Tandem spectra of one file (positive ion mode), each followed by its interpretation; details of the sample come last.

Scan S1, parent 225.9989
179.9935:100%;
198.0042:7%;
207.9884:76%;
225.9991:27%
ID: Likely 2-(1,3-benzothiazol-2-ylsulfanyl)acetic acid, O=C(O)CSc1nc2ccccc2s1 (C9H7NO2S2, [M+H]+). Class: Benzothiazoles. (p = 0.79). Retention time: 634 s.
Possible structures for C9H7NO2S2 [M+H]+ (probability): 2-(1,3-benzothiazol-2-ylsulfanyl)acetic acid, O=C(O)CSc1nc2ccccc2s1 0.79 | other 0.21
Annotated peaks: 179.9935 C8H6NS2+ (loss of CH2O2) | 198.0042 C8H8NOS2+ (loss of CO) | 207.9884 C9H6NOS2+ (loss of H2O) | 225.9991 C9H8NO2S2+ (precursor)

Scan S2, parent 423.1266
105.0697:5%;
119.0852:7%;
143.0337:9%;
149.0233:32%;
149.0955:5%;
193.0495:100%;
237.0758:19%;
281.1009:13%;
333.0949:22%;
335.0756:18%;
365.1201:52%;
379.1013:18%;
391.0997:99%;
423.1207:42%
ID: Best ion formula, uncertain: C18H24NaO10+. This scan alone may not settle the call. (p = 0.83). Retention time: 637 s.
Possible structures for C18H24O10 [M+Na]+ (probability): COC(=O)C1=C(O)C(C(=O)OC)C2(O)C(C(=O)OC)C(C)CC1C2C(=O)OC 0.18 | other 0.82
Annotated peaks: 105.0697 C8H9+ | 119.0852 C9H11+ | 143.0337 C6H7O4+ | 149.0233 C8H5O3+ | 149.0955 C10H13O+ | 193.0495 C10H9O4+ | 237.0758 C12H13O5+ | 281.1009 C14H17O6+ | 335.0756 C16H15O8+ (loss of C2H9NaO2) | 365.1201 C16H22NaO8+ (loss of C2H2O2) | 391.0997 C17H20NaO9+ (loss of CH4O) | 423.1207 C18H24NaO10+ (precursor)

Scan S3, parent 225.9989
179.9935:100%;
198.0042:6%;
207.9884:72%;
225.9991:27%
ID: Likely 2-(1,3-benzothiazol-2-ylsulfanyl)acetic acid, O=C(O)CSc1nc2ccccc2s1 (C9H7NO2S2, [M+H]+). Class: Benzothiazoles. (p = 0.79). Retention time: 642 s.
Possible structures for C9H7NO2S2 [M+H]+ (probability): 2-(1,3-benzothiazol-2-ylsulfanyl)acetic acid, O=C(O)CSc1nc2ccccc2s1 0.79 | other 0.21
Annotated peaks: 179.9935 C8H6NS2+ (loss of CH2O2) | 198.0042 C8H8NOS2+ (loss of CO) | 207.9884 C9H6NOS2+ (loss of H2O) | 225.9991 C9H8NO2S2+ (precursor)

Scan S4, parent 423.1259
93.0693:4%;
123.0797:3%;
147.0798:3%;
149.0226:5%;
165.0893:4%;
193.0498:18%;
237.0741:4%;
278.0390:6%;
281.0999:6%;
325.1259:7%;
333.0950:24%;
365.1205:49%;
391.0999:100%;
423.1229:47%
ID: Likely formula C18H24O10 ([M+Na]+, ion C18H24NaO10+). Class: Benzene and substituted derivatives. (p = 0.82). Retention time: 649 s.
Possible structures for C18H24O10 [M+Na]+ (probability): COC(=O)C1=C(O)C(C(=O)OC)C2(O)C(C(=O)OC)C(C)CC1C2C(=O)OC 0.25 | other 0.75
Annotated peaks: 149.0226 C8H5O3+ | 193.0498 C10H9O4+ | 281.0999 C12H18NaO6+ | 325.1259 C14H22NaO7+ (loss of C4H2O3) | 365.1205 C16H22NaO8+ (loss of C2H2O2) | 391.0999 C17H20NaO9+ (loss of CH4O) | 423.1229 C18H24NaO10+ (precursor)

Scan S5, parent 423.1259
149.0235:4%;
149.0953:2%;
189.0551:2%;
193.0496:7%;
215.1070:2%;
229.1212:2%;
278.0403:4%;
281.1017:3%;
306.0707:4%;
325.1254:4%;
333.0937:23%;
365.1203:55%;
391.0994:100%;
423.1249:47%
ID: Likely formula C18H24O10 ([M+Na]+, ion C18H24NaO10+). (p = 0.83). Retention time: 650 s.
Possible structures for C18H24O10 [M+Na]+ (probability): COC(=O)C1=C(O)C(C(=O)OC)C2(O)C(C(=O)OC)C(C)CC1C2C(=O)OC 0.25 | other 0.75
Annotated peaks: 193.0496 C10H9O4+ | 325.1254 C14H22NaO7+ (loss of C4H2O3) | 333.0937 C15H18NaO7+ (loss of C3H6O3) | 365.1203 C16H22NaO8+ (loss of C2H2O2) | 391.0994 C17H20NaO9+ (loss of CH4O) | 423.1249 C18H24NaO10+ (precursor)

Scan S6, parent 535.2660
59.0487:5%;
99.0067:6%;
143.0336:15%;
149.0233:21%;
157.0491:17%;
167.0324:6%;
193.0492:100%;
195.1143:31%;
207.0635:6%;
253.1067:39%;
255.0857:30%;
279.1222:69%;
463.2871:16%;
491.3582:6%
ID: Low-mass fragments fit 157.0491 C7H9O4+, 143.0336 C6H7O4+, 59.0487 C3H7O+. Formula: undetermined. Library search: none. Retention time: 655 s.

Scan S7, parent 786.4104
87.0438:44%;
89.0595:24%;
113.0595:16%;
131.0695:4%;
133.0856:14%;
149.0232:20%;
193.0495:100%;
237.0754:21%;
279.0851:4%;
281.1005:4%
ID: Best ion formula, uncertain: C35H64NO18+. (p = 0.53). Retention time: 658 s.
Annotated peaks: 87.0438 C4H7O2+ | 89.0595 C4H9O2+ | 113.0595 C6H9O2+ | 131.0695 C6H11O3+ | 133.0856 C6H13O3+ | 149.0232 C8H5O3+ | 193.0495 C10H9O4+ | 237.0754 C12H13O5+ | 279.0851 C14H15O6+

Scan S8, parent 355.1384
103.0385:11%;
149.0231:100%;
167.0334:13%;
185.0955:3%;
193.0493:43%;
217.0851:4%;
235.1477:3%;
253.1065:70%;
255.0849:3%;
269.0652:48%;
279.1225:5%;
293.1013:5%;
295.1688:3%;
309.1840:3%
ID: Likely formula C17H22O8 ([M+H]+, ion C17H23O8+). Class: Benzene and substituted derivatives. (p = 0.88). Retention time: 659 s.
Annotated peaks: 103.0385 C4H7O3+ | 149.0231 C8H5O3+ | 167.0334 C8H7O4+ | 193.0493 C10H9O4+ | 253.1065 C13H17O5+ | 269.0652 C12H13O7+ (loss of C5H10O) | 279.1225 C15H19O5+ (loss of C2H4O3) | 293.1013 C15H17O6+ (loss of C2H6O2)

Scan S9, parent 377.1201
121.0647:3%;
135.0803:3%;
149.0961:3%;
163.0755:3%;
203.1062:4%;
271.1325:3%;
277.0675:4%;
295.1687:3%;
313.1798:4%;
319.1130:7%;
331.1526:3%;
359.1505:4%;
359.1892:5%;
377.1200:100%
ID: Best ion formula, uncertain: C17H22NaO8+. (p = 0.55). Retention time: 660 s.
Annotated peaks: 121.0647 C8H9O+ | 135.0803 C9H11O+ | 149.0961 C10H13O+ | 163.0755 C10H11O2+ | 203.1062 C13H15O2+ | 277.0675 C12H14NaO6+ | 377.1200 C17H22NaO8+ (precursor)

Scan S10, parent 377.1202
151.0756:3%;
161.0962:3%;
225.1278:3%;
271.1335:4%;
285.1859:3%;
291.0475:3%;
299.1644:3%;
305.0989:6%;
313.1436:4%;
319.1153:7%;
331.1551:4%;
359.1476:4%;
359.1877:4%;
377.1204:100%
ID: Best ion formula, uncertain: C17H22NaO8+. (p = 0.61). Retention time: 661 s.
Annotated peaks: 151.0756 C9H11O2+ | 161.0962 C11H13O+ | 225.1278 C16H17O+ | 291.0475 C12H12NaO7+ (loss of C5H10O) | 305.0989 C14H18NaO6+ (loss of C3H4O2) | 319.1153 C15H20NaO6+ (loss of C2H2O2) | 377.1204 C17H22NaO8+ (precursor)

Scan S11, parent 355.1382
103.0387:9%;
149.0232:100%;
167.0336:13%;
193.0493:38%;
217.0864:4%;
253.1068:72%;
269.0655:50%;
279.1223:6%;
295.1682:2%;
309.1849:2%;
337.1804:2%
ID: Likely formula C17H22O8 ([M+H]+, ion C17H23O8+). Class: Benzene and substituted derivatives. (p = 0.89). Retention time: 667 s.
Annotated peaks: 103.0387 C4H7O3+ | 149.0232 C8H5O3+ | 167.0336 C8H7O4+ | 193.0493 C10H9O4+ | 253.1068 C13H17O5+ | 269.0655 C12H13O7+ (loss of C5H10O) | 279.1223 C15H19O5+ (loss of C2H4O3)

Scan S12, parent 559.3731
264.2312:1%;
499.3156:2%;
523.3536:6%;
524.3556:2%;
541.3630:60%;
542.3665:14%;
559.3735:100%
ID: Best ion formula, uncertain: C32H51N2O6+. (p = 0.57). Retention time: 668 s.
Possible structures for C32H50N2O6 [M+H]+ (probability): CC1CC(C)CC(C)C(O)C(C#N)=CC=CCC(C2CCCC2C(=O)N2CCOCC2)OC(=O)CC(O)C(C)C1 0.12 | CC1(C)CC(C(CC(=O)O)NC(=O)CON=C2C=C3CCC4C(CCC5(C)C4CCC5(C)O)C3(C)CC2)CCO1 0.04 | other 0.84
Annotated peaks: 541.3630 C32H49N2O5+ (loss of H2O) | 559.3735 C32H51N2O6+ (precursor)

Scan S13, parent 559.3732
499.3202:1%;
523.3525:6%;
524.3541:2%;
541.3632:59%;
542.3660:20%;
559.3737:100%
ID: Best ion formula, uncertain: C32H51N2O6+. (p = 0.57). Retention time: 669 s.
Possible structures for C32H50N2O6 [M+H]+ (probability): CC1CC(C)CC(C)C(O)C(C#N)=CC=CCC(C2CCCC2C(=O)N2CCOCC2)OC(=O)CC(O)C(C)C1 0.12 | CC1(C)CC(C(CC(=O)O)NC(=O)CON=C2C=C3CCC4C(CCC5(C)C4CCC5(C)O)C3(C)CC2)CCO1 0.04 | other 0.84
Annotated peaks: 523.3525 C32H47N2O4+ (loss of 2 H2O) | 541.3632 C32H49N2O5+ (loss of H2O) | 559.3737 C32H51N2O6+ (precursor)

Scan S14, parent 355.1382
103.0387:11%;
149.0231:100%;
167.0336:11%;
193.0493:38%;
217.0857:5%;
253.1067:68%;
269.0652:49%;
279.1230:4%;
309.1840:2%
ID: Likely formula C17H22O8 ([M+H]+, ion C17H23O8+). Class: Benzene and substituted derivatives. (p = 0.89). Retention time: 669 s.
Annotated peaks: 103.0387 C4H7O3+ | 149.0231 C8H5O3+ | 167.0336 C8H7O4+ | 193.0493 C10H9O4+ | 217.0857 C13H13O3+ | 253.1067 C13H17O5+ | 269.0652 C12H13O7+ (loss of C5H10O) | 279.1230 C15H19O5+ (loss of C2H4O3)

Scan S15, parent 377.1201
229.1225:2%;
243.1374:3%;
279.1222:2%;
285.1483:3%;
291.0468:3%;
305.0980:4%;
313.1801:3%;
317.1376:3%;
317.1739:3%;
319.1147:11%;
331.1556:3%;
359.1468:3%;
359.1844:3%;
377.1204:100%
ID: Best ion formula, uncertain: C17H22NaO8+. (p = 0.59). Retention time: 671 s.
Possible structures for C17H22O8 [M+Na]+ (probability): Fusarenon X, CC(=O)OC1C(O)C2OC3C=C(C)C(=O)C(O)C3(CO)C1(C)C21CO1 0.14 | other 0.86
Annotated peaks: 229.1225 C15H17O2+ | 279.1222 C15H19O5+ (loss of C2H3NaO3) | 291.0468 C12H12NaO7+ (loss of C5H10O) | 305.0980 C14H18NaO6+ (loss of C3H4O2) | 319.1147 C15H20NaO6+ (loss of C2H2O2) | 377.1204 C17H22NaO8+ (precursor)

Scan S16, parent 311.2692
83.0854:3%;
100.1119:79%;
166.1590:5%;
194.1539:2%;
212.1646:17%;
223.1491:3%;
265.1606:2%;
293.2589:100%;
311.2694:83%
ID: [M+H]+ of C18H34N2O2; best candidate, uncertain: 1,8-diazacycloicosane-9,20-dione, O=C1CCCCCCCCCCC(=O)NCCCCCCN1. (p = 0.52). Retention time: 684 s.
Possible structures for C18H34N2O2 [M+H]+ (probability): 1,8-diazacycloicosane-9,20-dione, O=C1CCCCCCCCCCC(=O)NCCCCCCN1 0.52 | other 0.48
Annotated peaks: 100.1119 C6H14N+ | 166.1590 C11H20N+ | 212.1646 C12H22NO2+ (loss of C6H13N) | 293.2589 C18H33N2O+ (loss of H2O) | 311.2694 C18H35N2O2+ (precursor)

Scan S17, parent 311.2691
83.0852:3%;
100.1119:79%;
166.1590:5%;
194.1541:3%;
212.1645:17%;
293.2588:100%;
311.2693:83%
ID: [M+H]+ of C18H34N2O2; best candidate, uncertain: 1,8-diazacycloicosane-9,20-dione, O=C1CCCCCCCCCCC(=O)NCCCCCCN1. (p = 0.52). Retention time: 685 s.
Possible structures for C18H34N2O2 [M+H]+ (probability): 1,8-diazacycloicosane-9,20-dione, O=C1CCCCCCCCCCC(=O)NCCCCCCN1 0.52 | other 0.48
Annotated peaks: 100.1119 C6H14N+ | 166.1590 C11H20N+ | 212.1645 C12H22NO2+ (loss of C6H13N) | 293.2588 C18H33N2O+ (loss of H2O) | 311.2693 C18H35N2O2+ (precursor)

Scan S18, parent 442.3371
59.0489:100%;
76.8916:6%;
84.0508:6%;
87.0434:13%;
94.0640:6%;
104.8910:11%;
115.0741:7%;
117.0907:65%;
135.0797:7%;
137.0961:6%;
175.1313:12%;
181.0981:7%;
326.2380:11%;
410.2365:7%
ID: Likely PPG (7), CC(O)COC(C)COC(C)COC(C)COC(C)COC(C)COC(C)CO (C21H44O8, [M+NH4]+). This scan alone may not settle the call. (p = 0.86). Retention time: 689 s.
Possible structures for C21H44O8 [M+NH4]+ (probability): PPG (7), CC(O)COC(C)COC(C)COC(C)COC(C)COC(C)COC(C)CO 0.86 | other 0.14
Annotated peaks: 59.0489 C3H7O+ | 87.0434 C4H7O2+ | 115.0741 C6H11O2+ | 117.0907 C6H13O2+ | 135.0797 C9H11O+ | 137.0961 C9H13O+

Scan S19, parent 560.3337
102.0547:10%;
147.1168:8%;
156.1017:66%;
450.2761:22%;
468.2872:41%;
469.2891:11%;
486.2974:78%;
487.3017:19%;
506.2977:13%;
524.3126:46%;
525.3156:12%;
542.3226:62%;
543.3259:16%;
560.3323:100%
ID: Precursor loses H2O to 542.3226, 2 H2O to 524.3126. Low-mass fragments fit 156.1017 C8H14NO2+, 147.1168 C11H15+, 102.0547 C4H8NO2+. Formula: undetermined. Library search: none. Retention time: 693 s.

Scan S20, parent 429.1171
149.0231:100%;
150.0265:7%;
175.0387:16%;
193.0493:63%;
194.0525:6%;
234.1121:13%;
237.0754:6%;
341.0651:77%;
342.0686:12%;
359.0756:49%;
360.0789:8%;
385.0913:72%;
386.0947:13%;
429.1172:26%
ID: Likely formula C22H20O9 ([M+H]+, ion C22H21O9+). Class: Carboxylic acids and derivatives. (p = 0.85). Retention time: 700 s.
Possible structures for C22H20O9 [M+H]+ (probability): O=C1OCCOCCOC(=O)c2cccc(c2)C(=O)OCCOC(=O)c2cccc1c2 0.27 | O=C1OCCOCCOC(=O)c2ccc(cc2)C(=O)OCCOC(=O)c2ccc1cc2 0.27 | other 0.46
Annotated peaks: 149.0231 C8H5O3+ | 175.0387 C10H7O3+ | 193.0493 C10H9O4+ | 237.0754 C12H13O5+ | 341.0651 C18H13O7+ (loss of C4H8O2) | 359.0756 C18H15O8+ (loss of C4H6O) | 385.0913 C20H17O8+ (loss of C2H4O) | 429.1172 C22H21O9+ (precursor)

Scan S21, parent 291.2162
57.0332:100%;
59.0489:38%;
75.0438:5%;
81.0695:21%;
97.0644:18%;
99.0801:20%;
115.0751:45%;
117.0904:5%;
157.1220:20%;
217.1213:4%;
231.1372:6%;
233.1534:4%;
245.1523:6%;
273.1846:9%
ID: Tentatively C=CCOCC(C)OCC(C)OCC(C)OCC(C)O or a related isomer (C15H30O5, [M+H]+). (p = 0.51). Retention time: 701 s.
Possible structures for C15H30O5 [M+H]+ (probability): C=CCOCC(C)OCC(C)OCC(C)OCC(C)O 0.40 | 2-[2-[2-(2-prop-2-enoxypropoxy)propoxy]propoxy]propan-1-ol, C=CCOC(C)COC(C)COC(C)COC(C)CO 0.18 | other 0.42
Annotated peaks: 57.0332 C3H5O+ | 59.0489 C3H7O+ | 75.0438 C3H7O2+ | 81.0695 C6H9+ | 97.0644 C6H9O+ | 99.0801 C6H11O+ | 115.0751 C6H11O2+ | 117.0904 C6H13O2+ | 157.1220 C9H17O2+

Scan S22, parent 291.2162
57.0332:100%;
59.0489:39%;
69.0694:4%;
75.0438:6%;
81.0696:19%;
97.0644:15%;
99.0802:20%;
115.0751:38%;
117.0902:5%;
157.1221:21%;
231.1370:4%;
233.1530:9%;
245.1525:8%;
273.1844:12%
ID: Tentatively C=CCOCC(C)OCC(C)OCC(C)OCC(C)O or a related isomer (C15H30O5, [M+H]+). (p = 0.51). Retention time: 702 s.
Possible structures for C15H30O5 [M+H]+ (probability): C=CCOCC(C)OCC(C)OCC(C)OCC(C)O 0.40 | 2-[2-[2-(2-prop-2-enoxypropoxy)propoxy]propoxy]propan-1-ol, C=CCOC(C)COC(C)COC(C)COC(C)CO 0.18 | other 0.42
Annotated peaks: 57.0332 C3H5O+ | 59.0489 C3H7O+ | 69.0694 C5H9+ | 75.0438 C3H7O2+ | 81.0696 C6H9+ | 97.0644 C6H9O+ | 99.0802 C6H11O+ | 115.0751 C6H11O2+ | 117.0902 C6H13O2+ | 157.1221 C9H17O2+

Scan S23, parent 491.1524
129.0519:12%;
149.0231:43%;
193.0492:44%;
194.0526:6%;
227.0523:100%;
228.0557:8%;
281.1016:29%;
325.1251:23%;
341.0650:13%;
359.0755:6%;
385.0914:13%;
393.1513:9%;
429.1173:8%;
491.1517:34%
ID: Likely formula C22H28O11 ([M+Na]+, ion C22H28NaO11+). This ion alone may not settle the call. (p = 0.79). Retention time: 704 s.
Annotated peaks: 129.0519 C4H10NaO3+ | 149.0231 C8H5O3+ | 193.0492 C10H9O4+ | 227.0523 C8H12NaO6+ | 281.1016 C14H17O6+ | 325.1251 C14H22NaO7+ | 385.0914 C20H17O8+ | 393.1513 C18H26NaO8+ (loss of C4H2O3) | 491.1517 C22H28NaO11+ (precursor)

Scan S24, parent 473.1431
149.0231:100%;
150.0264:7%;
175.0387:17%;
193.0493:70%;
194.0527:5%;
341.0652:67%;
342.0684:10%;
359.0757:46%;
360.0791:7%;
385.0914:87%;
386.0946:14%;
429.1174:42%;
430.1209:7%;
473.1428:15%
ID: Tentatively O=C1OCCOCCOC(=O)c2cccc(c2)C(=O)OCCOCCOC(=O)c2cccc1c2 or a related isomer (C24H24O10, [M+H]+). Class: Carboxylic acids and derivatives. (p = 0.52). Retention time: 705 s.
Possible structures for C24H24O10 [M+H]+ (probability): O=C1OCCOCCOC(=O)c2ccc(cc2)C(=O)OCCOCCOC(=O)c2ccc1cc2 0.30 | O=C1OCCOCCOC(=O)c2cccc(c2)C(=O)OCCOCCOC(=O)c2cccc1c2 0.10 | O=C1OCCOCCOC(=O)c2ccccc2C(=O)OCCOCCOC(=O)c2ccccc21 0.05 | other 0.55
Annotated peaks: 149.0231 C8H5O3+ | 175.0387 C10H7O3+ | 193.0493 C10H9O4+ | 341.0652 C18H13O7+ | 359.0757 C18H15O8+ | 385.0914 C20H17O8+ (loss of C4H8O2) | 429.1174 C22H21O9+ (loss of C2H4O) | 473.1428 C24H25O10+ (precursor)

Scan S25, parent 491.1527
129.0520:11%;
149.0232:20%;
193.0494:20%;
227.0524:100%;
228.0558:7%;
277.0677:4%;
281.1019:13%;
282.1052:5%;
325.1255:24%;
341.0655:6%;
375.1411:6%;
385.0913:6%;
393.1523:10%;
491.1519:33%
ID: Likely formula C22H28O11 ([M+Na]+, ion C22H28NaO11+). This scan alone may not settle the call. (p = 0.90). Retention time: 706 s.
Annotated peaks: 129.0520 C4H10NaO3+ | 149.0232 C8H5O3+ | 193.0494 C10H9O4+ | 227.0524 C8H12NaO6+ | 277.0677 C12H14NaO6+ | 281.1019 C14H17O6+ | 325.1255 C14H22NaO7+ | 375.1411 C18H24NaO7+ | 385.0913 C20H17O8+ | 393.1523 C20H25O8+ (loss of C2H3NaO3) | 491.1519 C22H28NaO11+ (precursor)

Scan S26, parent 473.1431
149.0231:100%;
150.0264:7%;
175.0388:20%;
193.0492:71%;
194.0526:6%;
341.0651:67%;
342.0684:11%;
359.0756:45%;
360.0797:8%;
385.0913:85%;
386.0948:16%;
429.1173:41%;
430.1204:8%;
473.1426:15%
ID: Tentatively O=C1OCCOCCOC(=O)c2cccc(c2)C(=O)OCCOCCOC(=O)c2cccc1c2 or a related isomer (C24H24O10, [M+H]+). Class: Carboxylic acids and derivatives. (p = 0.52). Retention time: 706 s.
Possible structures for C24H24O10 [M+H]+ (probability): O=C1OCCOCCOC(=O)c2ccc(cc2)C(=O)OCCOCCOC(=O)c2ccc1cc2 0.30 | O=C1OCCOCCOC(=O)c2cccc(c2)C(=O)OCCOCCOC(=O)c2cccc1c2 0.10 | O=C1OCCOCCOC(=O)c2ccccc2C(=O)OCCOCCOC(=O)c2ccccc21 0.05 | other 0.55
Annotated peaks: 149.0231 C8H5O3+ | 175.0388 C10H7O3+ | 193.0492 C10H9O4+ | 341.0651 C18H13O7+ | 359.0756 C18H15O8+ | 385.0913 C20H17O8+ (loss of C4H8O2) | 429.1173 C22H21O9+ (loss of C2H4O) | 473.1426 C24H25O10+ (precursor)

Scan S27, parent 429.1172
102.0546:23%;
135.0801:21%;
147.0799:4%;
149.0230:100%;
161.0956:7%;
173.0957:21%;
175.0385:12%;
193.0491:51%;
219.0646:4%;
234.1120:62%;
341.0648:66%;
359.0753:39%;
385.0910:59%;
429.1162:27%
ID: Likely formula C22H20O9 ([M+H]+, ion C22H21O9+). Class: Carboxylic acids and derivatives. (p = 0.77). Retention time: 708 s.
Possible structures for C22H20O9 [M+H]+ (probability): O=C1OCCOCCOC(=O)c2cccc(c2)C(=O)OCCOC(=O)c2cccc1c2 0.13 | O=C1OCCOCCOC(=O)c2ccc(cc2)C(=O)OCCOC(=O)c2ccc1cc2 0.13 | other 0.74
Annotated peaks: 135.0801 C9H11O+ | 149.0230 C8H5O3+ | 161.0956 C11H13O+ | 173.0957 C12H13O+ | 175.0385 C10H7O3+ | 193.0491 C10H9O4+ | 219.0646 C12H11O4+ | 341.0648 C18H13O7+ (loss of C4H8O2) | 359.0753 C18H15O8+ (loss of C4H6O) | 385.0910 C20H17O8+ (loss of C2H4O) | 429.1162 C22H21O9+ (precursor)

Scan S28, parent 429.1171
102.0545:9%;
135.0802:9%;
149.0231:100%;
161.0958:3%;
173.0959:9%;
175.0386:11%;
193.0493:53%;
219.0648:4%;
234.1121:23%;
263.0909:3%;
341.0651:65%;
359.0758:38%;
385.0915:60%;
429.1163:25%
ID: Likely formula C22H20O9 ([M+H]+, ion C22H21O9+). (p = 0.85). Retention time: 712 s.
Possible structures for C22H20O9 [M+H]+ (probability): O=C1OCCOCCOC(=O)c2cccc(c2)C(=O)OCCOC(=O)c2cccc1c2 0.27 | O=C1OCCOCCOC(=O)c2ccc(cc2)C(=O)OCCOC(=O)c2ccc1cc2 0.27 | other 0.46
Annotated peaks: 135.0802 C9H11O+ | 149.0231 C8H5O3+ | 173.0959 C12H13O+ | 175.0386 C10H7O3+ | 193.0493 C10H9O4+ | 219.0648 C12H11O4+ | 341.0651 C18H13O7+ (loss of C4H8O2) | 359.0758 C18H15O8+ (loss of C4H6O) | 385.0915 C20H17O8+ (loss of C2H4O) | 429.1163 C22H21O9+ (precursor)

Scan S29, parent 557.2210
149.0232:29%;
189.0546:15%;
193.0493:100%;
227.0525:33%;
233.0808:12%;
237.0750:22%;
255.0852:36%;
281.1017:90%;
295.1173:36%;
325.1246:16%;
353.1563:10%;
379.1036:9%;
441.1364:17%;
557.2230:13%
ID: Best ion formula, uncertain: C26H37O13+. This ion alone may not settle the call. (p = 0.65). Retention time: 712 s.
Annotated peaks: 149.0232 C8H5O3+ | 189.0546 C11H9O3+ | 193.0493 C10H9O4+ | 233.0808 C13H13O4+ | 237.0750 C12H13O5+ | 255.0852 C12H15O6+ | 281.1017 C14H17O6+ | 295.1173 C15H19O6+ | 557.2230 C26H37O13+ (precursor)

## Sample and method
Source given for the study: environmental samples
Instrument: Q Exactive
Preparation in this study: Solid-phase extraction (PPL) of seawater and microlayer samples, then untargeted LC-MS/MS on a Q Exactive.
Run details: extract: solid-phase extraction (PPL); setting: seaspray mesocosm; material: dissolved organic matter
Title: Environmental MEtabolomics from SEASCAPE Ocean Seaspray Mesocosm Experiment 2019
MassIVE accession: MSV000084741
